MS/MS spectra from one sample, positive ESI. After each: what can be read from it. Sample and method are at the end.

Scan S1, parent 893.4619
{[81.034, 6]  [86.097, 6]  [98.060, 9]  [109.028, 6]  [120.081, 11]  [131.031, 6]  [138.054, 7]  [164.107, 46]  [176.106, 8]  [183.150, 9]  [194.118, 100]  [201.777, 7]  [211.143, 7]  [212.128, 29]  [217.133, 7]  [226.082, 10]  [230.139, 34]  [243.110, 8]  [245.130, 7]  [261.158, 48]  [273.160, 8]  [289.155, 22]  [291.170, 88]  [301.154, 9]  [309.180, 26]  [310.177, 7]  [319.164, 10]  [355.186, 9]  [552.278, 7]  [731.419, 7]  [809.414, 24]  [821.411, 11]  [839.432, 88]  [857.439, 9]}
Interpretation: Losses from the precursor: 3 H2O to 839.432. Small ions: 120.081 C8H10N+, 86.097 C5H12N+. No formula scored well. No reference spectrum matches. Retention time: 2.7 min.

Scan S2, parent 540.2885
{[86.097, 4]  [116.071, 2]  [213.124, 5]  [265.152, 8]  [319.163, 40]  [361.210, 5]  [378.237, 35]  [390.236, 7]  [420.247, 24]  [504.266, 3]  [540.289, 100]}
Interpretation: Ion formula probably C24H43N3NaO9+. Estimated probability 0.51. Retention time: 2.7 min.
Annotated peaks: 86.097 C5H12N+ | 116.071 C5H10NO2+ | 265.152 C12H22N2NaO3+ | 319.163 C15H24N2NaO4+ | 361.210 C18H30N2NaO4+ (C6H13NO5 lost) | 378.237 C18H33N3NaO4+ (C6H10O5 lost) | 540.289 C24H43N3NaO9+ precursor

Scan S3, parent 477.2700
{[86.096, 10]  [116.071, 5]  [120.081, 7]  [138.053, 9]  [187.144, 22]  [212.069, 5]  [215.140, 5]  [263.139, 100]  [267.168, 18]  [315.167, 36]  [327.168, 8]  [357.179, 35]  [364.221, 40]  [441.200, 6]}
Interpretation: Ion C24H37N4O6+, likely [M+H]+ of C24H36N4O6; structure open. Estimated probability 0.80. Retention time: 2.7 min.
Possible structures for C24H36N4O6 [M+H]+ (probability): CCC(C)C(NC(=O)C(N)C(C)O)C(=O)N1CCCC1C(=O)NC(Cc1ccccc1)C(=O)O (in silico), p=0.09 | CC(C)CC(NC(=O)C(N)C(C)O)C(=O)N1CCCC1C(=O)NC(Cc1ccccc1)C(=O)O (in silico), p=0.06 | none of these, p=0.85
Annotated peaks: 86.096 C5H12N+ | 116.071 C5H10NO2+ | 120.081 C8H10N+ | 187.144 C9H19N2O2+ | 215.140 C10H19N2O3+ | 263.139 C14H19N2O3+ | 315.167 C13H23N4O5+ (C11H14O lost) | 364.221 C19H30N3O4+ (C5H7NO2 lost)

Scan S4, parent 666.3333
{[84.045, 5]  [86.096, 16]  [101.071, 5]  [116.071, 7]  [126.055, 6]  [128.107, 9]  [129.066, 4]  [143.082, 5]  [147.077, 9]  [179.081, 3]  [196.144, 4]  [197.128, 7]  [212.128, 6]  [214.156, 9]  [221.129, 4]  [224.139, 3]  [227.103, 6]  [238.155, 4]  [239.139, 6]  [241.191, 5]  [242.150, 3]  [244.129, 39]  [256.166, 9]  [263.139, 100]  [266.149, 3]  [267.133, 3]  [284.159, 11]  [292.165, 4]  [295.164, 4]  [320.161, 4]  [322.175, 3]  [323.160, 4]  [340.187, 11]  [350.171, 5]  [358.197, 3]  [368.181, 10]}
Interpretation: Ion C31H48N5O11+, likely [M+H]+ of C31H47N5O11; structure open. Estimated probability 0.77. Retention time: 2.7 min.
Annotated peaks: 84.045 C4H6NO+ | 86.096 C5H12N+ | 101.071 C4H9N2O+ | 116.071 C5H10NO2+ | 126.055 C6H8NO2+ | 128.107 C7H14NO+ | 129.066 C5H9N2O2+ | 143.082 C6H11N2O2+ | 147.077 C5H11N2O3+ | 197.128 C10H17N2O2+ | 212.128 C11H18NO3+ | 214.156 C10H20N3O2+ | 221.129 C12H17N2O2+ | 227.103 C10H15N2O4+ | 239.139 C12H19N2O3+ | 241.191 C13H25N2O2+ | 244.129 C10H18N3O4+ | 256.166 C12H22N3O3+ | 263.139 C14H19N2O3+ | 284.159 C13H22N3O4+ | 320.161 C16H22N3O4+ | 323.160 C16H23N2O5+ | 340.187 C16H26N3O5+ | 350.171 C17H24N3O5+ | 368.181 C17H26N3O6+

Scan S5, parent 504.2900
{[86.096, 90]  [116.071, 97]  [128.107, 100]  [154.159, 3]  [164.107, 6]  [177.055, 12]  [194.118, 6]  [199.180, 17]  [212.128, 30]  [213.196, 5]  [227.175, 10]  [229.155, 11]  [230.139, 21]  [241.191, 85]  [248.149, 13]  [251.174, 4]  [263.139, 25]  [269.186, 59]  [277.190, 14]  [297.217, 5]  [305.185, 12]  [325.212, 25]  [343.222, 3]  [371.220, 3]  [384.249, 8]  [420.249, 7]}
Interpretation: Ion C23H42N3O9+, likely [M+H]+ of C23H41N3O9; structure open. Estimated probability 0.79. Retention time: 2.8 min.
Annotated peaks: 86.096 C5H12N+ | 116.071 C5H10NO2+ | 128.107 C7H14NO+ | 164.107 C10H14NO+ | 177.055 C10H9O3+ | 194.118 C11H16NO2+ | 199.180 C11H23N2O+ | 212.128 C11H18NO3+ | 213.196 C12H25N2O+ | 227.175 C12H23N2O2+ | 229.155 C11H21N2O3+ | 230.139 C11H20NO4+ | 241.191 C13H25N2O2+ | 248.149 C11H22NO5+ | 251.174 C14H23N2O2+ | 263.139 C14H19N2O3+ | 269.186 C14H25N2O3+ | 277.190 C16H25N2O2+ | 297.217 C16H29N2O3+ | 325.212 C17H29N2O4+ (C6H13NO5 lost) | 384.249 C19H34N3O5+ (C4H8O4 lost) | 420.249 C22H34N3O5+ (CH8O4 lost)

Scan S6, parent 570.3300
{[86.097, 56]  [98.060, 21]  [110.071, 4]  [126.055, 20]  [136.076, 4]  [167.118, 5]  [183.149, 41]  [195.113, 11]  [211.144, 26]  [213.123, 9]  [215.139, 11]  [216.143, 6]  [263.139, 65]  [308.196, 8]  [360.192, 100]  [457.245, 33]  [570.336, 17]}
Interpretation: Ion C30H44N5O6+, likely [M+H]+ of C30H43N5O6; structure open. Likely class: Polypeptides. Estimated probability 0.89. Retention time: 2.8 min.
Possible structures for C30H43N5O6 [M+H]+ (probability): CC(C)CC(N)C(=O)N1CCCC1C(=O)N1CCCC1C(=O)N1CCCC1C(=O)NC(Cc1ccccc1)C(=O)O, p=0.30 | CCC(C)C(N)C(=O)N1CCCC1C(=O)N1CCCC1C(=O)N1CCCC1C(=O)NC(Cc1ccccc1)C(=O)O (in silico), p=0.07 | none of these, p=0.63
Annotated peaks: 86.097 C5H12N+ | 98.060 C5H8NO+ | 110.071 C5H8N3+ | 126.055 C6H8NO2+ | 136.076 C8H10NO+ | 167.118 C9H15N2O+ | 183.149 C10H19N2O+ | 195.113 C10H15N2O2+ | 211.144 C11H19N2O2+ | 213.123 C10H17N2O3+ | 215.139 C10H19N2O3+ | 263.139 C14H19N2O3+ | 308.196 C16H26N3O3+ | 360.192 C19H26N3O4+ | 457.245 C24H33N4O5+ (C6H11NO lost)

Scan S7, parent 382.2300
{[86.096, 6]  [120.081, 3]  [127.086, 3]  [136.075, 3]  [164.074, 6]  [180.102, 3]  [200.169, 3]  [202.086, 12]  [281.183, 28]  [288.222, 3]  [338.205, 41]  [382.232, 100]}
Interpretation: Ion C17H33N3NaO5+, likely [M+Na]+ of C17H33N3O5; structure open. Likely class: Polypeptides. Estimated probability 0.87. Retention time: 2.8 min.
Annotated peaks: 86.096 C5H12N+ | 120.081 C8H10N+ | 127.086 C6H11N2O+ | 136.075 C8H10NO+ | 180.102 C10H14NO2+ | 202.086 C12H12NO2+ (C5H21N2NaO3 lost) | 281.183 C13H26N2NaO3+ (C4H7NO2 lost) | 382.232 C17H33N3NaO5+ precursor

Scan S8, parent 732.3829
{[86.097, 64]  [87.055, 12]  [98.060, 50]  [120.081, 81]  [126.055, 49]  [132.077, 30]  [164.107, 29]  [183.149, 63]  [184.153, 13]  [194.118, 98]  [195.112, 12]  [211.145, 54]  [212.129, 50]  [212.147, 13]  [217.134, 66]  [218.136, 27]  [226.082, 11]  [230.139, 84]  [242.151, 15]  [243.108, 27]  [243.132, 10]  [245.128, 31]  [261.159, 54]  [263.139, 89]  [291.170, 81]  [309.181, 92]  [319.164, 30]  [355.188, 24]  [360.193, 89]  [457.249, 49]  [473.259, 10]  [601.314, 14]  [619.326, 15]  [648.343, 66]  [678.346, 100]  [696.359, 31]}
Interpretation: Small ions: 120.081 C8H10N+, 87.055 C3H7N2O+, 86.097 C5H12N+. Commonly read as 120.081 (phenylalanine immonium), 86.097 (leucine or isoleucine immonium), though other structures fit. No formula scored well. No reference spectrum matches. Retention time: 2.8 min.

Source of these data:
Organism: Zea mays, Bacillus subtilis
MS platform: Q-Exactive
Preparation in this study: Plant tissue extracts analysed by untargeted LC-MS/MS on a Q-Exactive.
Run details: time: time point T2; material: seed
Title: Corn Time Laps II
Keywords: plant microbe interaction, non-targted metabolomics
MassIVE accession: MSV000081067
